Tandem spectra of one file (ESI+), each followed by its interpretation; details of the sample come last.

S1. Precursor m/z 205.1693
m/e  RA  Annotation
71.0603  1
85.1010  1
87.0440  3
93.0698  1
94.0650  1
95.0853  1
104.0494  1
105.0697  1
117.0696  1
119.0853  2
121.0759  45  C7H9N2+ (loss of C6H12)
121.1011  2  C9H13+ (loss of C4H8N2)
131.0854  3  C10H11+ (loss of C3H10N2)
133.1010  2
135.0800  3
135.1166  2
143.0853  1
145.0647  1
145.1010  7  C11H13+ (loss of C2H8N2)
147.0802  2
147.1165  1
149.0593  1
149.0960  2
159.0803  4
159.1167  9  C12H15+ (loss of CH6N2)
161.0962  3
161.1322  1
163.0748  3
163.1114  5
177.0537  1
177.0909  4
177.1271  4
187.0385  1
187.0751  5
187.1114  5
205.1696  100  C13H21N2+ precursor
Result: Ion formula probably C13H21N2+. tR 820 s.

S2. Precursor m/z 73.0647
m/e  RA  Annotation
53.0023  4
53.0388  4
53.9976  1
55.0544  94  C4H7+ (loss of H2O)
58.0415  3
73.0647  100  C4H9O+ precursor
Result: Likely formula C4H8O ([M+H]+, ion C4H9O+). Class: Organooxygen compounds. tR 810 s.
Possible structures for C4H8O [M+H]+ (probability): Butanone, CCC(C)=O (47%); 2-methylpropanal, CC(C)C=O (11%); not listed (42%)

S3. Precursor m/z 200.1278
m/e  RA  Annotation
74.0963  31
74.1082  12
75.0997  19
89.0597  29  C4H9O2+
100.0755  16
112.0838  13
121.0645  74  C8H9O+ (loss of C2H9NO2)
153.9668  22
154.0942  17
165.0910  15  C10H13O2+ (loss of H2O + NH3)
171.0018  15
172.0755  25
172.0967  16  C8H14NO3+ (loss of C2H4)
182.0891  13
183.1017  20  C10H15O3+ (loss of NH3)
186.0236  27
200.1273  100  C10H18NO3+ precursor
Result: Ion formula C10H18NO3+; adduct and structure open. A better scan would help confirm this. tR 812 s.

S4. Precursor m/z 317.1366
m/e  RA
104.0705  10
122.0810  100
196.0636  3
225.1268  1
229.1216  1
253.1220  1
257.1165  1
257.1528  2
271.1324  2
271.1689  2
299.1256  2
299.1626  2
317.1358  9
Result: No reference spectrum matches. Formula candidates: C12H22N4O4P+ (90% of fragment height). The first would be C12H21N4O4P as [M+H]+. Small ions: 122.0810 C4H12NO3+, 104.0705 C4H10NO2+. tR 812 s.

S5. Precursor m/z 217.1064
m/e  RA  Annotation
55.0544  3
83.0490  5  C5H7O+
83.0854  4  C6H11+
85.0647  4
87.0441  2
89.0232  3
89.0596  12  C4H9O2+
101.0597  8  C5H9O2+
111.0440  36  C6H7O2+
111.0802  2
127.0750  2
129.0544  13  C6H9O3+ (loss of C4H8O2)
131.0853  2
143.0702  2
143.0855  3
145.1011  2
147.1166  2
155.0701  94  C8H11O3+ (loss of C2H6O2)
157.1011  6
161.0957  3
171.0799  4
171.1167  8
173.0807  74  C8H13O4+ (loss of C2H4O)
173.1324  2
175.0752  3
175.1115  4
185.0595  2
189.0544  2
189.0915  4
189.1274  6
199.0753  3
199.0863  2
199.0961  9  C10H15O4+ (loss of H2O)
199.1114  5
199.1478  2
217.1058  100  C10H17O5+ precursor
Result: [M+H]+ of C10H16O5; a weak lead is Lactone G (AA-DEG), O=C1CCCCC(=O)OCCOCCO1 or something close to it. tR 809 s.
Possible structures for C10H16O5 [M+H]+ (probability): Lactone G (AA-DEG), O=C1CCCCC(=O)OCCOCCO1 (46%); not listed (54%)

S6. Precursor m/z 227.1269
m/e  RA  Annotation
89.0596  33  C4H9O2+
90.9765  7
93.0698  19  C7H9+
95.0491  6  C6H7O+
95.0855  6  C7H11+
97.0646  5  C6H9O+
99.0440  6  C5H7O2+
105.0697  5  C8H9+
107.0855  7  C8H11+
121.0646  100  C8H9O+
121.1009  9  C9H13+
135.1166  5  C10H15+ (loss of C2H4O4)
139.0753  5  C8H11O2+ (loss of C4H8O2)
149.0959  10  C10H13O+ (loss of C2H6O3)
153.0547  5  C8H9O3+ (loss of C4H10O)
153.0908  5  C9H13O2+ (loss of C3H6O2)
163.1116  8  C11H15O+ (loss of CH2O2 + H2O)
165.0907  17  C10H13O2+ (loss of C2H6O2)
167.1066  15  C10H15O2+ (loss of C2H4O2)
171.0801  7
171.1166  5
181.0857  18  C10H13O3+ (loss of C2H6O)
181.1009  11
181.1221  11  C11H17O2+ (loss of CH2O2)
183.1169  6
185.0958  14
185.1320  6
191.1065  13  C12H15O2+ (loss of 2 H2O)
195.0651  19
195.1014  11  C11H15O3+ (loss of CH4O)
199.0750  7
199.1117  13
209.0804  6
209.0954  7
209.1168  12  C12H17O3+ (loss of H2O)
227.1263  10  C12H19O4+ precursor
Result: Tentatively 2-[2-(2-phenoxyethoxy)ethoxy]ethanol, OCCOCCOCCOc1ccccc1 (C12H18O4, [M+H]+). tR 816 s.
Possible structures for C12H18O4 [M+H]+ (probability): 2-[2-(2-phenoxyethoxy)ethoxy]ethanol, OCCOCCOCCOc1ccccc1 (55%); 2-[1-(2-phenoxyethoxy)ethoxy]ethanol, CC(OCCO)OCCOc1ccccc1 (5%); not listed (40%)

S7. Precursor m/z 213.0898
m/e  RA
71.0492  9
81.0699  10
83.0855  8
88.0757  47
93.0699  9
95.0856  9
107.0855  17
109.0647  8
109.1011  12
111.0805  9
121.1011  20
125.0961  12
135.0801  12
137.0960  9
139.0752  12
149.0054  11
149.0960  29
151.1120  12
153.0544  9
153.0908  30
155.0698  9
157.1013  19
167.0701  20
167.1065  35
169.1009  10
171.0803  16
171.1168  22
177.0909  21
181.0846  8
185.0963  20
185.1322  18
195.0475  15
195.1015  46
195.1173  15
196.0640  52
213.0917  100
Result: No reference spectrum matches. No confident formula. Precursor loses NH3 to 196.0640, C2H2O to 171.0803, CO2 to 169.1009. Small ions: 169.1009 C13H13+, 157.1013 C12H13+, 151.1120 C10H15O+, 149.0960 C10H13O+, 137.0960 C9H13O+, 135.0801 C9H11O+, 125.0961 C8H13O+, 121.1011 C9H13+, 111.0805 C7H11O+, 109.1011 C8H13+, 109.0647 C7H9O+, 107.0855 C8H11+, 95.0856 C7H11+, 93.0699 C7H9+, 88.0757 C4H10NO+, 83.0855 C6H11+, 81.0699 C6H9+, 71.0492 C4H7O+. tR 814 s.

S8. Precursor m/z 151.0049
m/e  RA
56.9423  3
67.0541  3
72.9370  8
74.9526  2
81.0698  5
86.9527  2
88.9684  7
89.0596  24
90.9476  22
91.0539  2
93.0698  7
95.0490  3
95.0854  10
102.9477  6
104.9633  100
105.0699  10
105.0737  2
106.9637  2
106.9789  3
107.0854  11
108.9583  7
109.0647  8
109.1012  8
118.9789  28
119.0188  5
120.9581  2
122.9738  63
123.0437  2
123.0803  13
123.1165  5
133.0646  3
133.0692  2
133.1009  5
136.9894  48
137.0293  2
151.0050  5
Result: Likely inorganic or metal-containing ion. tR 812 s.

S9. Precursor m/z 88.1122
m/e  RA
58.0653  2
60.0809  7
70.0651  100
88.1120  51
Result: Ion formula C5H14N+; adduct and structure open. tR 808 s.

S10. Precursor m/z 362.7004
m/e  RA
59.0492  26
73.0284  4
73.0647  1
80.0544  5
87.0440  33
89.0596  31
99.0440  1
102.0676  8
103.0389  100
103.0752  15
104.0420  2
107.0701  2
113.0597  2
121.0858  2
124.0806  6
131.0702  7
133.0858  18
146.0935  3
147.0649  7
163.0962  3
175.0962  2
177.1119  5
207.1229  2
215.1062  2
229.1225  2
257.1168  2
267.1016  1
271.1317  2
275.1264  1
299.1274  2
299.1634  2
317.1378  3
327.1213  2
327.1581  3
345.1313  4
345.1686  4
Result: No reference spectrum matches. No confident formula. Small ions: 133.0858 C6H13O3+, 131.0702 C6H11O3+, 103.0752 C5H11O2+, 103.0389 C4H7O3+, 89.0596 C4H9O2+, 87.0440 C4H7O2+, 59.0492 C3H7O+. Possible markers: 133.0858 (polyethylene glycol unit), 89.0596 (polyethylene glycol unit). tR 810 s.

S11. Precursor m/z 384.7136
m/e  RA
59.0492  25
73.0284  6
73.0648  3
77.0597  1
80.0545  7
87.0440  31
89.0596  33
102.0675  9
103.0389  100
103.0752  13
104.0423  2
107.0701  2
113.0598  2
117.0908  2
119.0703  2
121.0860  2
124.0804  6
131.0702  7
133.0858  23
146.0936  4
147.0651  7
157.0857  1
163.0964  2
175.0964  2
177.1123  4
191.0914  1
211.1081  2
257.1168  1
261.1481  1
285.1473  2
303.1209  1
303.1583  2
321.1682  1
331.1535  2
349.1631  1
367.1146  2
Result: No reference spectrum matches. No confident formula. Small ions: 147.0651 C6H11O4+, 133.0858 C6H13O3+, 131.0702 C6H11O3+, 103.0752 C5H11O2+, 103.0389 C4H7O3+, 89.0596 C4H9O2+, 87.0440 C4H7O2+, 73.0284 C3H5O2+, 59.0492 C3H7O+. Possible markers: 133.0858 (polyethylene glycol unit), 89.0596 (polyethylene glycol unit). tR 819 s.

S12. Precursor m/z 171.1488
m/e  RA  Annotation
55.0545  3  C4H7+
57.0336  1
57.0700  6  C4H9+
67.0542  1
69.0699  3  C5H9+
71.0491  1
72.0443  16  C3H6NO+ (loss of C6H13N)
73.0283  4
83.0854  10  C6H11+ (loss of C3H8N2O)
87.0441  3
89.0709  44  C3H9N2O+ (loss of C6H10)
93.0698  2  C7H9+ (loss of C2H10N2O)
95.0854  1
96.8996  1
97.0649  2  C6H9O+ (loss of C3H10N2)
99.0440  1
101.0597  1
107.0856  4  C8H11+ (loss of CH8N2O)
109.1012  2  C8H13+ (loss of CH6N2O)
111.0440  1
111.0802  5  C7H11O+ (loss of C2H8N2)
114.9705  1
115.0389  2
125.0960  8  C8H13O+ (loss of CH6N2)
128.0622  1
129.0702  1
135.1165  1
139.0391  1
143.0855  5
143.1070  1
153.0419  1
153.0908  8
153.1276  1
156.0935  3
157.0176  9
171.1490  100  C9H19N2O+ precursor
Result: [M+H]+ of C9H18N2O; a weak lead is 3-Cyclohexyl-1,1-dimethylurea, CN(C)C(=O)NC1CCCCC1 or something close to it. tR 812 s.
Possible structures for C9H18N2O [M+H]+ (probability): 3-Cyclohexyl-1,1-dimethylurea, CN(C)C(=O)NC1CCCCC1 (29%); not listed (71%)

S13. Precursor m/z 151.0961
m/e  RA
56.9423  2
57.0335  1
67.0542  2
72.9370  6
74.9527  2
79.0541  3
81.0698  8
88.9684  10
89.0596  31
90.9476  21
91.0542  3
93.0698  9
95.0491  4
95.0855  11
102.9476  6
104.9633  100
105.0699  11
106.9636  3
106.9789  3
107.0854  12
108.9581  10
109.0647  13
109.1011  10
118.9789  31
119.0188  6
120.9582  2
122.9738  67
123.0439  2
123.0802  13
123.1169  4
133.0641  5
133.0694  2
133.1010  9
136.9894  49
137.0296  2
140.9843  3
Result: Likely formula C6H14O4 ([M+H]+, ion C6H15O4+). Much of the strong signal is not assigned to this ion. tR 813 s.

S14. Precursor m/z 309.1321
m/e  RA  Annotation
59.0492  16  C3H7O+
81.0699  10  C6H9+
83.0490  10  C5H7O+
95.0854  11  C7H11+
109.0645  10  C7H9O+
123.0803  13  C8H11O+
125.0596  17  C7H9O2+
127.0388  14  C6H7O3+
127.0749  9  C7H11O2+
137.0596  28  C8H9O2+
137.0959  9  C9H13O+
147.0802  11  C10H11O+
161.0960  9  C11H13O+
163.0753  9  C10H11O2+
165.0912  17  C10H13O2+
175.1117  13  C12H15O+
177.0907  9  C11H13O2+
189.0907  11  C12H13O2+
198.0310  16
199.0352  24
199.1115  9
203.1065  28  C13H15O2+
217.1218  14  C14H17O2+ (loss of H5NaO4)
221.1166  9  C13H17O3+ (loss of CH5NaO3)
227.1062  11
231.1014  46  C14H15O3+ (loss of H7NaO3)
231.1372  11
245.1170  34
245.1532  9
249.1105  56  C12H18NaO4+ (loss of C2H4O2)
263.1274  27
273.1117  23
273.1475  12
291.1212  44  C14H20NaO5+ (loss of H2O)
291.1580  14
309.1307  100  C14H22NaO6+ precursor
Result: Ion formula probably C14H22NaO6+. This ion alone may not settle the call. tR 813 s.

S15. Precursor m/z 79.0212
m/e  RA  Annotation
61.0107  19  C2H5S+ (loss of H2O)
62.0185  4
62.9900  2
63.9978  54
79.0211  100  C2H7OS+ precursor
Result: Dimethyl sulfoxide, C[S+](C)[O-]; C2H6OS, [M+H]+. No standard was run. tR 812 s.
Possible structures for C2H6OS [M+H]+ (probability): Dimethyl sulfoxide, C[S+](C)[O-] (90%); not listed (10%)

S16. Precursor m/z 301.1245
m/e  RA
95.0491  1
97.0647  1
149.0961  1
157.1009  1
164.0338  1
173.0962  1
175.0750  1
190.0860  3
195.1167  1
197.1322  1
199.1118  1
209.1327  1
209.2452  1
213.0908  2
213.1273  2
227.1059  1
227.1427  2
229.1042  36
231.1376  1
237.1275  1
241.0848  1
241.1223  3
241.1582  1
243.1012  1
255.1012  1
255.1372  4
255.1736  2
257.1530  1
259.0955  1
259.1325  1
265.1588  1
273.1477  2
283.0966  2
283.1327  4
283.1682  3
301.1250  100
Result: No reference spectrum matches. Formula candidates: C18H21O2S+ (61% of fragment height). tR 817 s.

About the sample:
Instrument: Q Exactive HF
Preparation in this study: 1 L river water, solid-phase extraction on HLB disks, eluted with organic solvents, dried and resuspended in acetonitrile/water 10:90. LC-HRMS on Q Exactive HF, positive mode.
Material: river surface water
Method: LC-HRMS Q Exactive HF, positive mode
Setting: river, Luxembourg monitoring
Extract: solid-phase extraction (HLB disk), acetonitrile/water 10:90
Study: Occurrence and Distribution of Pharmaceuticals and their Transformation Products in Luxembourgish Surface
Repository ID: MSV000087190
